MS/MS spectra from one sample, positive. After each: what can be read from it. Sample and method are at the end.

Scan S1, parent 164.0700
91.0542 <5> <C7H7+>; 119.0858 <5>; 120.0809 <23> <C8H10N+>;
123.0808 <5>; 131.0493 <9>; 136.0760 <100> <C8H10NO+>;
137.0795 <10>; 139.9823 <6>; 142.9674 <5>;
164.0703 <24> <C9H10NO2+ precursor>
Call: [M+H-H2O]+ of C9H11NO3; a weak lead is Tyrosine, NC(Cc1ccc(O)cc1)C(=O)O or something close to it. tR 2.7 min.
Candidates for C9H11NO3 [M+H-H2O]+, with the chance of each: 7% Tyrosine, NC(Cc1ccc(O)cc1)C(=O)O; 3% 3-Hydroxyphenylalanine, NC(Cc1cccc(O)c1)C(=O)O; 90% something else

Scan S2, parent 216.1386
173.0832 <5>; 188.1073 <10> <C12H14NO+>; 201.1151 <84> <C13H15NO+•>;
202.1187 <14>; 216.1384 <100> <C14H18NO+ precursor>
Call: Likely formula C14H17NO ([M+H]+, ion C14H18NO+). tR 2.7 min.
Candidates for C14H17NO [M+H]+, with the chance of each: 6% 6-methoxy-4a-methyl-1,2,3,4-tetrahydrocarbazole, COc1ccc2c(c1)C1(C)CCCCC1=N2; 5% 7-methoxy-9-methyl-1,2,3,4-tetrahydrocarbazole, COc1ccc2c3c(n(C)c2c1)CCCC3; 5% 8-methoxy-5-methyl-2,3,4,9-tetrahydro-1H-carbazole, COc1ccc(C)c2c3c([nH]c12)CCCC3; 4% COc1cc2c3c(c1)c(C)c(C)n3CCC2; 4% 8-methoxy-9-methyl-1,2,3,4-tetrahydrocarbazole, COc1cccc2c3c(n(C)c12)CCCC3; 76% something else

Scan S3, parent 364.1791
86.0965 <46> <C5H12N+>; 95.0856 <20> <C7H11+>; 119.0856 <25> <C9H11+>;
126.0221 <94> <C2H8NO3S+>; 173.1316 <25> <C13H17+>; 175.1482 <21> <C13H19+>;
193.1591 <62> <C13H21O+>; 221.1536 <100> <C14H21O2+>; 329.1798 <24>;
347.1853 <73>
Call: A weak lead: FA 14:2;O2 amide of taurine, C16H29NO6S, [M+H]+. A better scan would help confirm this. tR 2.6 min.

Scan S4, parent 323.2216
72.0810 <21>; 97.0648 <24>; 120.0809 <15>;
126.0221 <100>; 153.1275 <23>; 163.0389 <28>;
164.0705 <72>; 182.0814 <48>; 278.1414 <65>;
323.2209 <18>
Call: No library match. No formula scored well. Fragments with one fitting formula: 120.0809 C8H10N+, 72.0810 C4H10N+. Possible markers: 120.0809 (phenylalanine immonium). tR 2.7 min.

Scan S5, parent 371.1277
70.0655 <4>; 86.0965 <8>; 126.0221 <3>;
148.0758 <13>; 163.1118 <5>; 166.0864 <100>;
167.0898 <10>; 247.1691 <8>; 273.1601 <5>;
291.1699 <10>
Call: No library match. Formula candidates: C16H23N2O6S+ (82% of fragment height). Precursor loses SO3 to 291.1699. Fragments with one fitting formula: 86.0965 C5H12N+. tR 2.6 min.

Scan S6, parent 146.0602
84.0809 <7>; 91.0542 <5> <C7H7+>; 118.0652 <100> <C8H8N+>;
119.0686 <11>; 122.0194 <3>; 123.9646 <7>;
130.0865 <3>; 146.0602 <34> <C9H8NO+ precursor>
Call: The ion is C9H8NO+. Class: Indoles and derivatives. A better scan would help confirm this. tR 2.7 min.

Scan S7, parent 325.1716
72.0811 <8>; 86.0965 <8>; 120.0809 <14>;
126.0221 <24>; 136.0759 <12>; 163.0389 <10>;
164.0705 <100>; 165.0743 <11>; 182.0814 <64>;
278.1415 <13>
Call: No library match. No formula scored well. Fragments with one fitting formula: 120.0809 C8H10N+, 86.0965 C5H12N+, 72.0811 C4H10N+. tR 2.7 min.

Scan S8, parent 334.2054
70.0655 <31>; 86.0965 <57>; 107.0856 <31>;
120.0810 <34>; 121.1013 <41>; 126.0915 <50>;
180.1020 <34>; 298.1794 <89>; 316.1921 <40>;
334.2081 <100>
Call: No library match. No formula scored well. Fragments with one fitting formula: 121.1013 C9H13+, 120.0810 C8H10N+, 107.0856 C8H11+, 86.0965 C5H12N+, 70.0655 C4H8N+. Possible markers: 120.0810 (phenylalanine immonium), 86.0965 (leucine or isoleucine immonium), 70.0655 (proline immonium). tR 2.7 min.

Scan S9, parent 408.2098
70.0655 <12> <C4H8N+>; 72.0811 <11> <C4H10N+>; 86.0965 <50> <C5H12N+>;
102.0550 <8> <C4H8NO2+>; 120.0810 <100> <C8H10N+>; 136.0760 <21> <C8H10NO+>;
233.1650 <10> <C14H21N2O+>; 249.1272 <28> <C18H17O+>; 249.1634 <11> <C19H21+>;
277.1182 <16> <C14H17N2O4+>
Call: [M+H]+ of C20H29N3O6; a weak lead is Glu-Ile-Phe, CCC(C)C(NC(=O)C(N)CCC(=O)O)C(=O)NC(Cc1ccccc1)C(=O)O or something close to it. tR 2.7 min.
Candidates for C20H29N3O6 [M+H]+, with the chance of each: 10% Glu-Phe-Ile, CCC(C)C(NC(=O)C(Cc1ccccc1)NC(=O)C(N)CCC(=O)O)C(=O)O; 7% Glu-Ile-Phe, CCC(C)C(NC(=O)C(N)CCC(=O)O)C(=O)NC(Cc1ccccc1)C(=O)O; 83% something else

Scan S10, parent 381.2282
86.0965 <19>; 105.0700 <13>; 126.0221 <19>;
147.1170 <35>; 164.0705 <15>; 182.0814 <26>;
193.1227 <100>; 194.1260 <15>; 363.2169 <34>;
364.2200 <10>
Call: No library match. No formula scored well. Precursor loses H2O to 363.2169. Fragments with one fitting formula: 147.1170 C11H15+, 105.0700 C8H9+, 86.0965 C5H12N+. Possible markers: 86.0965 (leucine or isoleucine immonium). tR 2.7 min.

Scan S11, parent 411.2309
70.0655 <23> <C4H8N+>; 72.0811 <17> <C4H10N+>; 86.0965 <44> <C5H12N+>;
107.0492 <25> <C7H7O+>; 120.0810 <52> <C8H10N+>; 138.0917 <66> <C8H12NO+>;
168.1020 <38> <C9H14NO2+>; 180.1021 <100> <C10H14NO2+>; 182.1182 <16> <C10H16NO2+>;
274.1434 <69> <C16H20NO3+>
Call: Best ion formula, uncertain: C24H31N2O4+. A better scan would help confirm this. tR 2.7 min.

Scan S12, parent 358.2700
86.0965 <100> <C5H12N+>; 87.0997 <6>; 137.0600 <8> <C8H9O2+>;
199.1808 <43> <C11H23N2O+>; 200.1843 <6>; 227.1755 <15> <C12H23N2O2+>;
245.1858 <5> <C12H25N2O3+>
Call: Likely formula C18H35N3O4 ([M+H]+, ion C18H36N3O4+). tR 2.6 min.
Candidates for C18H35N3O4 [M+H]+, with the chance of each: 15% Leu-leu-leu, CC(C)CC(N)C(=O)NC(CC(C)C)C(=O)NC(CC(C)C)C(=O)O; 4% Ile-Ile-Ile, CCC(C)C(N)C(=O)NC(C(=O)NC(C(=O)O)C(C)CC)C(C)CC; 81% something else

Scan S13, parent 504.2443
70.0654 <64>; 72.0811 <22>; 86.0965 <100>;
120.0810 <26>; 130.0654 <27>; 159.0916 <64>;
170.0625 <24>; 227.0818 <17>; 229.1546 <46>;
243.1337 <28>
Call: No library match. No formula scored well. Fragments with one fitting formula: 159.0916 C10H11N2+, 130.0654 C9H8N+, 120.0810 C8H10N+, 86.0965 C5H12N+, 72.0811 C4H10N+, 70.0654 C4H8N+. Possible markers: 159.0916 (tryptophan immonium), 130.0654 (indole methylene), 120.0810 (phenylalanine immonium). tR 2.6 min.

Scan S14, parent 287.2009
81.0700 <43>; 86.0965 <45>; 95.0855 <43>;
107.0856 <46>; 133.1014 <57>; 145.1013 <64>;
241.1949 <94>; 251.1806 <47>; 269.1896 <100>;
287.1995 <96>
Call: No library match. No formula scored well. Precursor loses H2O to 269.1896, 2 H2O to 251.1806, CH2O2 to 241.1949. Fragments with one fitting formula: 145.1013 C11H13+, 133.1014 C10H13+, 107.0856 C8H11+, 95.0855 C7H11+, 86.0965 C5H12N+, 81.0700 C6H9+. Possible markers: 86.0965 (leucine or isoleucine immonium). tR 2.6 min.

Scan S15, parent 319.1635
86.0965 <51> <C5H12N+>; 123.0442 <68> <C7H7O2+>; 124.0759 <64> <C7H10NO+>;
126.0220 <53>; 194.0815 <58> <C10H12NO3+>; 195.0890 <50> <C10H13NO3+•>;
196.0970 <100> <C10H14NO3+>; 301.1586 <59>; 303.1952 <59>;
319.1644 <90> <C17H23N2O4+ precursor>
Call: Likely formula C17H22N2O4 ([M+H]+, ion C17H23N2O4+). A better scan would help confirm this. tR 2.7 min.

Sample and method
Sample origin: Mus musculus
Mass spectrometer: Q-Exactive
Preparation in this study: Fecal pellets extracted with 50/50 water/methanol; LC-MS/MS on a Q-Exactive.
Medium: high-fat diet
Dose: 4 weeks
Material: feces
Setting: On counter
Treatment: room air control
Genotype: LDLR knockout
Extract: 50/50 water/methanol
Cage: 12
Latitude and longitude as deposited: 32.84 N, 117.26 W
Time: collection 3
Data set: Mouse Fecal Metabolites
